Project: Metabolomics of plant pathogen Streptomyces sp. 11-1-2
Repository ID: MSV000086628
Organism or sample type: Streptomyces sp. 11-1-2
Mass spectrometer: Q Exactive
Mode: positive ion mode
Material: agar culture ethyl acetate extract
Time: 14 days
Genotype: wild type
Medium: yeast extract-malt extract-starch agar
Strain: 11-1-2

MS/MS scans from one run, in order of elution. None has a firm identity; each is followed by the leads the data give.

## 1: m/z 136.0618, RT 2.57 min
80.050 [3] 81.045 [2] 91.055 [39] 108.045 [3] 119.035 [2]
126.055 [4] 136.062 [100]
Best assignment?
Composition C5H6N5+; not identified further.

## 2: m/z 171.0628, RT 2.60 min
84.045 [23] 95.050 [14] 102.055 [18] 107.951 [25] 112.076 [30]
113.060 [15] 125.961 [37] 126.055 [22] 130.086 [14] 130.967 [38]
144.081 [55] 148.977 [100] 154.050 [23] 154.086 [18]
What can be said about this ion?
By mass alone: 126.055 C6H8NO2+, 102.055 C4H8NO2+. No formula scored well. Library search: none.

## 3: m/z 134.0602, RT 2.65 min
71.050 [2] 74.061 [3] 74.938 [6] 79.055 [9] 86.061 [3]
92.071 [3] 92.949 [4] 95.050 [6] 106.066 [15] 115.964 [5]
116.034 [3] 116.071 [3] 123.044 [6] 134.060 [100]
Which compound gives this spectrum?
Composition C8H8NO+; not identified further. May be an in-source fragment.
